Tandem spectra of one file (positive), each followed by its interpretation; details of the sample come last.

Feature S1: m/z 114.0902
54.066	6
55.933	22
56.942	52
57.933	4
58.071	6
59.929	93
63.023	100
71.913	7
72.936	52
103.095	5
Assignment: The ion is C6H12NO+. A better scan would help confirm this. Much of the strong signal is not assigned to this ion. It comes off at 1611 s.

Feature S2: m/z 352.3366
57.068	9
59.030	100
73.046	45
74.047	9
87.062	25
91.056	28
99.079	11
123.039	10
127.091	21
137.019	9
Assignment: By mass alone: 57.068 C4H9+. It comes off at 1612 s.

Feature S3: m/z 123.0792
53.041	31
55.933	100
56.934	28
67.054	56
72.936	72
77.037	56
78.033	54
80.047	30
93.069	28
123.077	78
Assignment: Neutral losses: CH2O to 93.069, C2H6O to 77.037. By mass alone: 93.069 C7H9+, 78.033 C5H4N+, 77.037 C6H5+, 67.054 C5H7+. It comes off at 1614 s.

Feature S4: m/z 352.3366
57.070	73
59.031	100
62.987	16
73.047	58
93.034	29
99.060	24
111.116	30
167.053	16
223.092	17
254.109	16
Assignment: By mass alone: 111.116 C8H15+, 57.070 C4H9+. It comes off at 1617 s.

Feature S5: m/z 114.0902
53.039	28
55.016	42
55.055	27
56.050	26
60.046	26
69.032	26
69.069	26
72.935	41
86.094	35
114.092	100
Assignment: Neutral losses: CH3NO to 69.069, C2H7N to 69.032, C3H9N to 55.016. By mass alone: 69.069 C5H9+, 53.039 C4H5+. It comes off at 1618 s.

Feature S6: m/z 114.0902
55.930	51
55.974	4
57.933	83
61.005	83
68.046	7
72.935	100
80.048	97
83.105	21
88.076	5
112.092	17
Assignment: Ion C6H12NO+, likely [M+H]+ of C6H11NO; structure open. Much of the strong signal is not assigned to this ion. It comes off at 1619 s.

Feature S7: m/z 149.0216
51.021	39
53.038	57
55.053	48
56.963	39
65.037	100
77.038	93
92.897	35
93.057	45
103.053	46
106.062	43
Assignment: Best ion formula, uncertain: C8H5O3+. Much of the strong signal is not assigned to this ion. It comes off at 1624 s.

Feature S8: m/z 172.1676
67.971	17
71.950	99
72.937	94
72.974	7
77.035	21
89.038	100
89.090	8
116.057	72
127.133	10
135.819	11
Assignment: Best ion formula, uncertain: C10H22NO+. A better scan would help confirm this. Much of the strong signal is not assigned to this ion. It comes off at 1625 s.

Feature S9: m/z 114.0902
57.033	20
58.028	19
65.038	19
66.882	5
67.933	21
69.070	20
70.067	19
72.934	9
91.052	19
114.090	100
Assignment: Ion C6H12NO+, likely [M+H]+ of C6H11NO; structure open. It comes off at 1625 s.

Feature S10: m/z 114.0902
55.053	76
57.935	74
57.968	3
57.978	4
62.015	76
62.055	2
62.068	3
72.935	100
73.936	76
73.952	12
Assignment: The ion is C6H12NO+. Much of the strong signal is not assigned to this ion. It comes off at 1626 s.

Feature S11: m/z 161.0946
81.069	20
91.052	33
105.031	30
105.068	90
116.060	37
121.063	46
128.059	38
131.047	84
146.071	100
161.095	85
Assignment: The ion is C11H13O+. A better scan would help confirm this. It comes off at 1628 s.

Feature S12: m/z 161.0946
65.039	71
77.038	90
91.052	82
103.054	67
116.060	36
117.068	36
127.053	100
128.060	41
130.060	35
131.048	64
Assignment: The ion is C11H13O+. A better scan would help confirm this. It comes off at 1628 s.
Fragment ions: 77.038 C6H5+ loss of C5H8O; 91.052 C7H7+ loss of C4H6O; 103.054 C8H7+ loss of C3H6O; 127.053 C10H7+ loss of CH6O; 128.060 C10H8+•; 131.048 C9H7O+ loss of C2H6

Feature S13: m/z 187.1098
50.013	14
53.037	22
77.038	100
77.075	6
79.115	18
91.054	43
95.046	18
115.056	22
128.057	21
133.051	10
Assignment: Best ion formula, uncertain: C13H15O+. It comes off at 1629 s.
Fragment ions: 53.037 C4H5+; 77.038 C6H5+; 91.054 C7H7+ loss of C6H8O

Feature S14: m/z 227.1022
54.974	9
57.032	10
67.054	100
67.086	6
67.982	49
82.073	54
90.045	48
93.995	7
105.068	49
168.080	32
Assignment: Ion C13H16NaO2+, likely [M+Na]+ of C13H16O2; structure open. A better scan would help confirm this. It comes off at 1630 s.
Fragment ions: 67.054 C5H7+; 90.045 C7H6+•; 105.068 C8H9+
Candidates for C13H16O2 [M+Na]+, with the chance of each: Phenethyl senecioate, CC(C)=CC(=O)OCCc1ccccc1 (15%); 3-Hexenyl benzoate, CCC=CCCOC(=O)c1ccccc1 (8%); Benzyl 2,3-dimethyl-2-butenoate, CC(C)=C(C)C(=O)OCc1ccccc1 (8%); 1-phenylheptane-1,2-dione, CCCCCC(=O)C(=O)c1ccccc1 (4%); 2'-oxosattabacin, CC(C)CC(=O)C(O)=Cc1ccccc1 (3%); other (62%)

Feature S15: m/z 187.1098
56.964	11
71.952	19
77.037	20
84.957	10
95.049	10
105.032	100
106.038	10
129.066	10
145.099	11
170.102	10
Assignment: Best ion formula, uncertain: C13H15O+. It comes off at 1633 s.
Fragment ions: 77.037 C6H5+; 95.049 C6H7O+ loss of C7H8; 105.032 C7H5O+ loss of C6H10

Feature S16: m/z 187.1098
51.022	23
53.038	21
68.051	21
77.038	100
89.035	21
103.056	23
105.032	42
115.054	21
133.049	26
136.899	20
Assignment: Best ion formula, uncertain: C13H15O+. It comes off at 1634 s.
Fragment ions: 51.022 C4H3+; 53.038 C4H5+; 77.038 C6H5+; 105.032 C7H5O+ loss of C6H10; 115.054 C9H7+ loss of C4H8O

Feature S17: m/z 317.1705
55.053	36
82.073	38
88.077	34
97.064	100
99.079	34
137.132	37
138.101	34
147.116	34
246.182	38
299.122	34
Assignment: Best ion formula, uncertain: C17H26NaO4+. It comes off at 1634 s.
Fragment ions: 55.053 C4H7+; 97.064 C6H9O+; 99.079 C6H11O+; 137.132 C10H17+; 147.116 C11H15+
Candidates for C17H26O4 [M+Na]+, with the chance of each: Embelin, CCCCCCCCCCCC1=C(O)C(=O)C=C(O)C1=O (24%); nonyl 4-hydroxy-3-methoxybenzoate, CCCCCCCCCOC(=O)c1ccc(O)c(OC)c1 (6%); octyl 2-(4-hydroxy-3-methoxyphenyl)acetate, CCCCCCCCOC(=O)Cc1ccc(O)c(OC)c1 (5%); CCCCCCC(C)(C(=O)O)c1cc(OC)cc(OC)c1 (in silico) (3%); other (62%)

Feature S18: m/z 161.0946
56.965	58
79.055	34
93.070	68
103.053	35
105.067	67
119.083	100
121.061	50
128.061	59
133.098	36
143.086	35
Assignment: The ion is C11H13O+. A better scan would help confirm this. Much of the strong signal is not assigned to this ion. It comes off at 1638 s.

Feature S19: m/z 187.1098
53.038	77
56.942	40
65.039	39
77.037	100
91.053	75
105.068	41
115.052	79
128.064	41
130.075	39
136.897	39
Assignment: Ion C13H15O+, likely [M+H]+ of C13H14O; structure open. It comes off at 1640 s.
Fragment ions: 53.038 C4H5+; 65.039 C5H5+; 91.053 C7H7+ loss of C6H8O; 105.068 C8H9+ loss of C5H6O; 115.052 C9H7+ loss of C4H8O

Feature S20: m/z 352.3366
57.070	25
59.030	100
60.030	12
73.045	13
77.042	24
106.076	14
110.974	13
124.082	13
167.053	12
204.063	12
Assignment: By mass alone: 57.070 C4H9+. It comes off at 1642 s.

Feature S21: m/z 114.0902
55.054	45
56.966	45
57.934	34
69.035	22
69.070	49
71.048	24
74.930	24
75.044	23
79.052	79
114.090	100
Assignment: The ion is C6H12NO+. It comes off at 1644 s.

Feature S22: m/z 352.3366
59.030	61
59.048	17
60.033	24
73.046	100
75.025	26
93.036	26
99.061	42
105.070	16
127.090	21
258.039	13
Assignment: By mass alone: 105.070 C8H9+, 59.048 C3H7O+. It comes off at 1646 s.

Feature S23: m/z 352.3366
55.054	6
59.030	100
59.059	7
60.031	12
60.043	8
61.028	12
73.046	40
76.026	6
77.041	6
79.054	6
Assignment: By mass alone: 79.054 C6H7+, 61.028 C2H5O2+, 59.059 C2H7N2+, 55.054 C4H7+. It comes off at 1646 s.

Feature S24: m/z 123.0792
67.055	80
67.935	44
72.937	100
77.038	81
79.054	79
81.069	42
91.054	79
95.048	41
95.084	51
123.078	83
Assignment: Neutral losses: CO to 95.084, CH4O to 91.054, C2H2O to 81.069, C2H6O to 77.038. By mass alone: 95.084 C7H11+, 91.054 C7H7+, 81.069 C6H9+, 79.054 C6H7+, 77.038 C6H5+. Commonly read as 91.054 (benzyl or tropylium), though other structures fit. It comes off at 1647 s.

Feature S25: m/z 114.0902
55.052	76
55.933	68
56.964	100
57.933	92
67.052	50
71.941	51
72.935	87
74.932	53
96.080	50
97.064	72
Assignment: Ion C6H12NO+, likely [M+H]+ of C6H11NO; structure open. Much of the strong signal is not assigned to this ion. It comes off at 1650 s.

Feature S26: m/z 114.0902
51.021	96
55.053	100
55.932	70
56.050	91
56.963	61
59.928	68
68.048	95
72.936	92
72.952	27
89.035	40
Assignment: The ion is C6H12NO+. Much of the strong signal is not assigned to this ion. It comes off at 1651 s.

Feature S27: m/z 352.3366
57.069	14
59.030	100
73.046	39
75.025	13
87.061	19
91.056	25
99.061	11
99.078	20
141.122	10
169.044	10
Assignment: By mass alone: 57.069 C4H9+. It comes off at 1652 s.

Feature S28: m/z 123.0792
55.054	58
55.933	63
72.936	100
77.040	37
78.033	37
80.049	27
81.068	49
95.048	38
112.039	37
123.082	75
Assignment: Neutral losses: C2H4 to 95.048, C2H2O to 81.068. By mass alone: 80.049 C5H6N+, 78.033 C5H4N+, 55.054 C4H7+. It comes off at 1654 s.

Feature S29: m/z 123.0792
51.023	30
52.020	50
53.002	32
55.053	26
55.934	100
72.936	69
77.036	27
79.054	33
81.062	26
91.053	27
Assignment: Ion C8H11O+, likely [M+H]+ of C8H10O; structure open. Much of the strong signal is not assigned to this ion. It comes off at 1655 s.

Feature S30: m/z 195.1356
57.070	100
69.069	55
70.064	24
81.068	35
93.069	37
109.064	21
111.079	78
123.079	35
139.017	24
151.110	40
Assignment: By mass alone: 109.064 C7H9O+, 93.069 C7H9+, 69.069 C5H9+, 57.070 C4H9+. It comes off at 1657 s.

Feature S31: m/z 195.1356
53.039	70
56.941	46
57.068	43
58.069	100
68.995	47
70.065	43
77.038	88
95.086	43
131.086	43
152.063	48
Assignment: By mass alone: 77.038 C6H5+. It comes off at 1658 s.

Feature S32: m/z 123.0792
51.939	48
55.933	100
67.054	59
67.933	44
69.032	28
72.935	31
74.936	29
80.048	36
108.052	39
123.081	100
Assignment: By mass alone: 67.054 C5H7+. It comes off at 1658 s.

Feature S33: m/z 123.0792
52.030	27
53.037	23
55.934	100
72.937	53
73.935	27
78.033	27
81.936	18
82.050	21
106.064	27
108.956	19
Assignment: Best ion formula, uncertain: C8H11O+. A better scan would help confirm this. Much of the strong signal is not assigned to this ion. It comes off at 1659 s.

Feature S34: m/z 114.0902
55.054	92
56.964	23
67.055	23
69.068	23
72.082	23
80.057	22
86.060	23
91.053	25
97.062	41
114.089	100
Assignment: Neutral losses: C2H4 to 86.060, CH3NO to 69.068. By mass alone: 86.060 C4H8NO+, 55.054 C4H7+. It comes off at 1660 s.

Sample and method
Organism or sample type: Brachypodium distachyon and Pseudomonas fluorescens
MS platform: 6520 Quadrupole Time-of-Flight LC/MS
Strain: Bd21 and SBW25
Material: plant growth solution
Data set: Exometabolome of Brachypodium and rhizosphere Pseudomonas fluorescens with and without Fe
Keywords: Grass, Pseudomonas, Iron deficiency, Phytosiderophore
Repository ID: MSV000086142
